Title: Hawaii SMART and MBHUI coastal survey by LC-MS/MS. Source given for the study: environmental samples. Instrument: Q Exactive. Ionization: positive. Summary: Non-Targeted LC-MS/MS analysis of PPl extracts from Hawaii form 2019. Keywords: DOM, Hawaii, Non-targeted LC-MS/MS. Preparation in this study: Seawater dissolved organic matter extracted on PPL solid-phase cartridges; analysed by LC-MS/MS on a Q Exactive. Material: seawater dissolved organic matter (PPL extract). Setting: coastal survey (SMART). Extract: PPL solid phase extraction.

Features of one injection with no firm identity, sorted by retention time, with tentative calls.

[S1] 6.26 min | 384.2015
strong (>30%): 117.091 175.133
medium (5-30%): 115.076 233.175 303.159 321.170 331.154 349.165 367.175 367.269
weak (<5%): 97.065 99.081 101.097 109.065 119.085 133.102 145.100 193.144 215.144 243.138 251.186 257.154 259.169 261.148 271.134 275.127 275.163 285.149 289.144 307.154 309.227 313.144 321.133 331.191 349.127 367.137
C19H30NO7+; most likely C19H26O7 as [M+NH4]+. No structure assigned.
Peak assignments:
  m/z 367.175 C19H27O7+ (loss of NH3)
  m/z 349.165 C19H25O6+ (loss of H2O + NH3)
  m/z 321.170 C18H25O5+ (loss of CH5NO2)
  m/z 303.159 C18H23O4+ (loss of CH7NO3)
  m/z 233.175 C12H25O4+
  m/z 175.133 C9H19O3+
  m/z 117.091 C6H13O2+
  m/z 115.076 C6H11O2+
  m/z 99.081 C6H11O+

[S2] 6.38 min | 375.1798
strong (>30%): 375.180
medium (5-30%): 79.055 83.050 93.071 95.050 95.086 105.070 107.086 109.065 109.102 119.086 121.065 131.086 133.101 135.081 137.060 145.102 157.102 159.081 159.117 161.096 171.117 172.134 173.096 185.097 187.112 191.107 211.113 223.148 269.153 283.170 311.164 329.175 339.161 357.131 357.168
C21H27O6+; most likely C21H26O6 as [M+H]+. No structure assigned.
Peak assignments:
  m/z 375.180 precursor
  m/z 339.161 C21H23O4+ (loss of 2 H2O)
  m/z 329.175 C20H25O4+ (loss of CH2O2)
  m/z 311.164 C20H23O3+ (loss of CH2O2 + H2O)
  m/z 283.170 C19H23O2+ (loss of C2H4O4)
  m/z 223.148 C17H19+
  m/z 211.113 C15H15O+
  m/z 191.107 C12H15O2+
  m/z 187.112 C13H15O+
  m/z 185.097 C13H13O+
  m/z 173.096 C12H13O+
  m/z 171.117 C13H15+
  m/z 161.096 C11H13O+
  m/z 159.117 C12H15+
  m/z 159.081 C11H11O+
  m/z 157.102 C12H13+
  m/z 145.102 C11H13+
  m/z 137.060 C8H9O2+
  m/z 135.081 C9H11O+
  m/z 133.101 C10H13+
  m/z 131.086 C10H11+
  m/z 121.065 C8H9O+
  m/z 119.086 C9H11+
  m/z 109.102 C8H13+
  m/z 109.065 C7H9O+
  m/z 107.086 C8H11+
  m/z 105.070 C8H9+
  m/z 95.086 C7H11+
  m/z 95.050 C6H7O+
  m/z 93.071 C7H9+
  m/z 83.050 C5H7O+
  m/z 79.055 C6H7+

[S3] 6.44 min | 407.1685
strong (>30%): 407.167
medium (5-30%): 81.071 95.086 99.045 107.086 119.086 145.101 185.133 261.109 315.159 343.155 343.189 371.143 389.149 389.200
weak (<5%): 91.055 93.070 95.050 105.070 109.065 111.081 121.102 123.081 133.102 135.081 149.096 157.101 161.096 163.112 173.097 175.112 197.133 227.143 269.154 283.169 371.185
Fragments with one fitting formula: 163.112 C11H15O+, 157.101 C12H13+, 149.096 C10H13O+, 145.101 C11H13+, 135.081 C9H11O+, 133.102 C10H13+, 123.081 C8H11O+, 121.102 C9H13+, 119.086 C9H11+, 111.081 C7H11O+, 109.065 C7H9O+, 107.086 C8H11+, 105.070 C8H9+, 99.045 C5H7O2+, 95.086 C7H11+, 95.050 C6H7O+, 93.070 C7H9+, 91.055 C7H7+, 81.071 C6H9+. Often a marker: 91.055 (benzyl or tropylium); isomers are possible. No confident formula. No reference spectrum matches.

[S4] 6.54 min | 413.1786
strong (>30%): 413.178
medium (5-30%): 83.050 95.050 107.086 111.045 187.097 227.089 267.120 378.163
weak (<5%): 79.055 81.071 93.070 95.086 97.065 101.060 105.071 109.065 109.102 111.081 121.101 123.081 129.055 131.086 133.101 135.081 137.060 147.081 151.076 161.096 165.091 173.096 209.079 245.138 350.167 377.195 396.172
C18H30NaO9+; most likely C18H30O9 as [M+Na]+. No structure assigned.
Peak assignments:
  m/z 413.178 precursor
  m/z 245.138 C12H21O5+
  m/z 209.079 C9H14NaO4+
  m/z 187.097 C9H15O4+
  m/z 173.096 C12H13O+
  m/z 165.091 C10H13O2+
  m/z 161.096 C11H13O+
  m/z 151.076 C9H11O2+
  m/z 147.081 C10H11O+
  m/z 137.060 C8H9O2+
  m/z 135.081 C9H11O+
  m/z 133.101 C10H13+
  m/z 131.086 C10H11+
  m/z 129.055 C6H9O3+
  m/z 123.081 C8H11O+
  m/z 121.101 C9H13+
  m/z 111.081 C7H11O+
  m/z 111.045 C6H7O2+
  m/z 109.102 C8H13+
  m/z 109.065 C7H9O+
  m/z 107.086 C8H11+
  m/z 105.071 C8H9+
  m/z 101.060 C5H9O2+
  m/z 97.065 C6H9O+
  m/z 95.086 C7H11+
  m/z 95.050 C6H7O+
  m/z 93.070 C7H9+
  m/z 83.050 C5H7O+
  m/z 81.071 C6H9+
  m/z 79.055 C6H7+

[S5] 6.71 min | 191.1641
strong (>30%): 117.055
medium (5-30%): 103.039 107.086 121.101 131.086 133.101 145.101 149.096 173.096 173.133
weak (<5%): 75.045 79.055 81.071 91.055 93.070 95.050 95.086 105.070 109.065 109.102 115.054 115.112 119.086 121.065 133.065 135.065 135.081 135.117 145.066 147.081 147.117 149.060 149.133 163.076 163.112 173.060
Best ion formula, uncertain: C10H23O3+. This spectrum alone may not be enough to confirm it. Much of the strong signal is not assigned to this ion.

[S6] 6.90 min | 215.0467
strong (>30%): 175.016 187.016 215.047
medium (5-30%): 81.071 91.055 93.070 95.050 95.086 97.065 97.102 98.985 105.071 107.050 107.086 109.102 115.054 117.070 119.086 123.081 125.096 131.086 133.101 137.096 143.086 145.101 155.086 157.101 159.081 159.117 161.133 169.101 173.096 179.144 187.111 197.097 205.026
C9H12O4P+; most likely C9H11O4P as [M+H]+. No structure assigned.
Peak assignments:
  m/z 215.047 precursor
  m/z 187.016 C7H8O4P+ (loss of C2H4)
  m/z 175.016 C6H8O4P+ (loss of C3H4)
  m/z 123.081 C8H11O+ (loss of CHO3P)
  m/z 119.086 C9H11+ (loss of HO4P)
  m/z 117.070 C9H9+ (loss of H3PO4)
  m/z 115.054 C9H7+ (loss of H5O4P)
  m/z 107.086 C8H11+
  m/z 107.050 C7H7O+
  m/z 105.071 C8H9+
  m/z 98.985 H4O4P+
  m/z 97.065 C6H9O+
  m/z 95.086 C7H11+
  m/z 95.050 C6H7O+
  m/z 93.070 C7H9+
  m/z 91.055 C7H7+
  m/z 81.071 C6H9+

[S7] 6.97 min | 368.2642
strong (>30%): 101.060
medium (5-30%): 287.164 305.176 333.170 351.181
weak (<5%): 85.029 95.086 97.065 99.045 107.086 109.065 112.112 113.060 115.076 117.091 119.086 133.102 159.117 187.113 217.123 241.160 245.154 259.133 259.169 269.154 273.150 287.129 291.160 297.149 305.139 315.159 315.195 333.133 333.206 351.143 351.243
C17H38NO7+; most likely C17H34O7 as [M+NH4]+. No structure assigned.
Peak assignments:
  m/z 101.060 C5H9O2+

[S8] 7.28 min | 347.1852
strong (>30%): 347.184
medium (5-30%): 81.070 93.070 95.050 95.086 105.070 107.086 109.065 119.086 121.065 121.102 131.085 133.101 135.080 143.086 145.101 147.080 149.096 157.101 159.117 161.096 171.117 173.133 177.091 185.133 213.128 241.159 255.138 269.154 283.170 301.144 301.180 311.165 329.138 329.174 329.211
Mass differences fit 2 H2O to 311.165, CH2O2 to 301.180, C2H6O to 301.144, CH2O2 + H2O to 283.170. Fragments with one fitting formula: 173.133 C13H17+, 171.117 C13H15+, 159.117 C12H15+, 157.101 C12H13+, 149.096 C10H13O+, 147.080 C10H11O+, 145.101 C11H13+, 143.086 C11H11+, 133.101 C10H13+, 131.085 C10H11+, 121.102 C9H13+, 121.065 C8H9O+, 119.086 C9H11+, 109.065 C7H9O+, 107.086 C8H11+, 105.070 C8H9+, 95.086 C7H11+, 95.050 C6H7O+, 93.070 C7H9+, 81.070 C6H9+. No confident formula. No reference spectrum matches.

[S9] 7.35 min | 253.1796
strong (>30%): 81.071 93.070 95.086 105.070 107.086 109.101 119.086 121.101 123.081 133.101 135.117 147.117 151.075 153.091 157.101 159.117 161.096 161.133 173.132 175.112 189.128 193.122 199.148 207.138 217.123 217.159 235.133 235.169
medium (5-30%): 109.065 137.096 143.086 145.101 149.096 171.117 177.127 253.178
C15H25O3+; most likely C15H24O3 as [M+H]+. No structure assigned.
Peak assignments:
  m/z 253.178 precursor
  m/z 235.169 C15H23O2+ (loss of H2O)
  m/z 217.159 C15H21O+ (loss of 2 H2O)
  m/z 207.138 C13H19O2+ (loss of C2H6O)
  m/z 199.148 C15H19+ (loss of 3 H2O)
  m/z 193.122 C12H17O2+ (loss of C3H8O)
  m/z 189.128 C13H17O+ (loss of C2H8O2)
  m/z 177.127 C12H17O+ (loss of C3H8O2)
  m/z 175.112 C12H15O+ (loss of C3H10O2)
  m/z 173.132 C13H17+ (loss of C2H8O3)
  m/z 171.117 C13H15+ (loss of C2H10O3)
  m/z 161.133 C12H17+ (loss of C3H8O3)
  m/z 159.117 C12H15+ (loss of C3H10O3)
  m/z 157.101 C12H13+ (loss of C3H12O3)
  m/z 153.091 C9H13O2+
  m/z 151.075 C9H11O2+
  m/z 149.096 C10H13O+
  m/z 147.117 C11H15+
  m/z 137.096 C9H13O+
  m/z 135.117 C10H15+
  m/z 133.101 C10H13+
  m/z 123.081 C8H11O+
  m/z 121.101 C9H13+
  m/z 119.086 C9H11+
  m/z 109.101 C8H13+
  m/z 109.065 C7H9O+
  m/z 107.086 C8H11+
  m/z 105.070 C8H9+
  m/z 95.086 C7H11+
  m/z 93.070 C7H9+
  m/z 81.071 C6H9+

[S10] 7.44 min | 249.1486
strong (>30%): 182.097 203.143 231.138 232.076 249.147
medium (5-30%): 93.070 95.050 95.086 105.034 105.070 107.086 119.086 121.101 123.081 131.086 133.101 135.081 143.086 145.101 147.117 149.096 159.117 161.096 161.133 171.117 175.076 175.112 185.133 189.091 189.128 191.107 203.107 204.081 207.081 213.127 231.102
Mass differences fit H2O to 231.138, CH2O2 to 203.143, C2H6O to 203.107, C2H4O2 to 189.128. Fragments with one fitting formula: 171.117 C13H15+, 161.133 C12H17+, 159.117 C12H15+, 147.117 C11H15+, 145.101 C11H13+, 143.086 C11H11+, 135.081 C9H11O+, 133.101 C10H13+, 131.086 C10H11+, 123.081 C8H11O+, 121.101 C9H13+, 119.086 C9H11+, 107.086 C8H11+, 105.070 C8H9+, 95.086 C7H11+, 95.050 C6H7O+, 93.070 C7H9+. No confident formula. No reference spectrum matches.

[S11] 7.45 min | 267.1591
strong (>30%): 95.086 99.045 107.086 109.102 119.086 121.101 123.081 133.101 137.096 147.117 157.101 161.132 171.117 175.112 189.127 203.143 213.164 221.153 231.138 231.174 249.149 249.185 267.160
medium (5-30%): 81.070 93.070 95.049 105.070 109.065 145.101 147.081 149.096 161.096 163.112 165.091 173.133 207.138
The ion is C15H23O4+.
Peak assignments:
  m/z 267.160 precursor
  m/z 249.149 C15H21O3+ (loss of H2O)
  m/z 231.138 C15H19O2+ (loss of 2 H2O)
  m/z 207.138 C13H19O2+ (loss of C2H4O2)
  m/z 203.143 C14H19O+ (loss of CH2O2 + H2O)
  m/z 189.127 C13H17O+ (loss of C2H6O3)
  m/z 175.112 C12H15O+ (loss of C3H8O3)
  m/z 173.133 C13H17+ (loss of C2H6O4)
  m/z 171.117 C13H15+ (loss of C2H8O4)
  m/z 165.091 C10H13O2+
  m/z 163.112 C11H15O+
  m/z 161.132 C12H17+
  m/z 161.096 C11H13O+
  m/z 157.101 C12H13+
  m/z 149.096 C10H13O+
  m/z 147.117 C11H15+
  m/z 147.081 C10H11O+
  m/z 145.101 C11H13+
  m/z 137.096 C9H13O+
  m/z 133.101 C10H13+
  m/z 123.081 C8H11O+
  m/z 121.101 C9H13+
  m/z 119.086 C9H11+
  m/z 109.102 C8H13+
  m/z 109.065 C7H9O+
  m/z 107.086 C8H11+
  m/z 105.070 C8H9+
  m/z 99.045 C5H7O2+
  m/z 95.086 C7H11+
  m/z 95.049 C6H7O+
  m/z 93.070 C7H9+
  m/z 81.070 C6H9+

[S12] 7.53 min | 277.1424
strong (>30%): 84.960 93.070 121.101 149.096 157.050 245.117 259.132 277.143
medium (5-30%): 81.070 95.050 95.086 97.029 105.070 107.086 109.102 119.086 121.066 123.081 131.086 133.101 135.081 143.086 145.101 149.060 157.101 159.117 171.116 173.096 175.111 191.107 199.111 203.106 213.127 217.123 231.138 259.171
Best ion formula, uncertain: C16H21O4+.
Peak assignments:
  m/z 277.143 precursor
  m/z 217.123 C14H17O2+ (loss of C2H4O2)
  m/z 213.127 C15H17O+ (loss of CH2O2 + H2O)
  m/z 203.106 C13H15O2+ (loss of C3H6O2)
  m/z 191.107 C12H15O2+ (loss of C4H6O2)
  m/z 175.111 C12H15O+
  m/z 173.096 C12H13O+
  m/z 159.117 C12H15+
  m/z 157.101 C12H13+
  m/z 157.050 C7H9O4+
  m/z 149.096 C10H13O+
  m/z 149.060 C9H9O2+
  m/z 145.101 C11H13+
  m/z 143.086 C11H11+
  m/z 135.081 C9H11O+
  m/z 133.101 C10H13+
  m/z 131.086 C10H11+
  m/z 123.081 C8H11O+
  m/z 121.101 C9H13+
  m/z 121.066 C8H9O+
  m/z 119.086 C9H11+
  m/z 109.102 C8H13+
  m/z 107.086 C8H11+
  m/z 105.070 C8H9+
  m/z 97.029 C5H5O2+
  m/z 95.086 C7H11+
  m/z 95.050 C6H7O+
  m/z 93.070 C7H9+
  m/z 81.070 C6H9+

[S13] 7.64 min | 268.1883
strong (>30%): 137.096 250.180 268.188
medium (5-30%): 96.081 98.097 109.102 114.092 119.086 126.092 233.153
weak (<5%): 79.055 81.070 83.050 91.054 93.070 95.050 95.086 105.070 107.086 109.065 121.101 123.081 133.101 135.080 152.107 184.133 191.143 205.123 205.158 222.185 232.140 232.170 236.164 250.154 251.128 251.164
Mass differences fit H2O + NH3 to 233.153. Fragments with one fitting formula: 114.092 C6H12NO+, 98.097 C6H12N+. No confident formula. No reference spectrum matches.

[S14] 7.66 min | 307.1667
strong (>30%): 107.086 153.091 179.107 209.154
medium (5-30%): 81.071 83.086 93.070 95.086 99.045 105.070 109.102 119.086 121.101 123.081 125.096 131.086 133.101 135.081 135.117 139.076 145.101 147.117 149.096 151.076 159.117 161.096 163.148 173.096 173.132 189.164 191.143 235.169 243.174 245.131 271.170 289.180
Fragments with one fitting formula: 149.096 C10H13O+, 147.117 C11H15+, 145.101 C11H13+, 135.117 C10H15+, 135.081 C9H11O+, 133.101 C10H13+, 131.086 C10H11+, 125.096 C8H13O+, 123.081 C8H11O+, 121.101 C9H13+, 119.086 C9H11+, 109.102 C8H13+, 107.086 C8H11+, 105.070 C8H9+, 99.045 C5H7O2+, 95.086 C7H11+, 93.070 C7H9+, 83.086 C6H11+, 81.071 C6H9+. Tentative formulas, best first: C14H28O5P+ 0.22. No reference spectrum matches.

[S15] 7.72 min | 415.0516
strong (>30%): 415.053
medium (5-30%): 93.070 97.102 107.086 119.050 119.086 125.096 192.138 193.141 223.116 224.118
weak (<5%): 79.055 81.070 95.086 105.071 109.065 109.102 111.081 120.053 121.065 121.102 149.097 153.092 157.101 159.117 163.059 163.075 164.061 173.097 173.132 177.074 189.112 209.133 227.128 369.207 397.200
Fragments with one fitting formula: 157.101 C12H13+, 153.092 C9H13O2+, 149.097 C10H13O+, 121.102 C9H13+, 121.065 C8H9O+, 119.086 C9H11+, 111.081 C7H11O+, 109.102 C8H13+, 109.065 C7H9O+, 107.086 C8H11+, 105.071 C8H9+, 97.102 C7H13+, 95.086 C7H11+, 93.070 C7H9+, 81.070 C6H9+, 79.055 C6H7+. No confident formula. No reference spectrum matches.

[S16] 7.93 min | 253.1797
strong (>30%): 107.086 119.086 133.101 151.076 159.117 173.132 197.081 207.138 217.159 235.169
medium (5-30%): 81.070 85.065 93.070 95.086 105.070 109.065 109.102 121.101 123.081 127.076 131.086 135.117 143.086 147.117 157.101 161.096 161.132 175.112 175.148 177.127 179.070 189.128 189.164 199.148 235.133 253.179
C15H25O3+; most likely C15H24O3 as [M+H]+. No structure assigned.
Peak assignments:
  m/z 253.179 precursor
  m/z 235.169 C15H23O2+ (loss of H2O)
  m/z 217.159 C15H21O+ (loss of 2 H2O)
  m/z 207.138 C13H19O2+ (loss of C2H6O)
  m/z 199.148 C15H19+ (loss of 3 H2O)
  m/z 189.164 C14H21+ (loss of CH2O2 + H2O)
  m/z 189.128 C13H17O+ (loss of C2H8O2)
  m/z 177.127 C12H17O+ (loss of C3H8O2)
  m/z 175.148 C13H19+ (loss of C2H6O3)
  m/z 175.112 C12H15O+ (loss of C3H10O2)
  m/z 173.132 C13H17+ (loss of C2H8O3)
  m/z 161.132 C12H17+ (loss of C3H8O3)
  m/z 159.117 C12H15+ (loss of C3H10O3)
  m/z 157.101 C12H13+ (loss of C3H12O3)
  m/z 151.076 C9H11O2+
  m/z 147.117 C11H15+
  m/z 135.117 C10H15+
  m/z 133.101 C10H13+
  m/z 131.086 C10H11+
  m/z 127.076 C7H11O2+
  m/z 123.081 C8H11O+
  m/z 121.101 C9H13+
  m/z 119.086 C9H11+
  m/z 109.102 C8H13+
  m/z 109.065 C7H9O+
  m/z 107.086 C8H11+
  m/z 105.070 C8H9+
  m/z 95.086 C7H11+
  m/z 93.070 C7H9+
  m/z 85.065 C5H9O+
  m/z 81.070 C6H9+
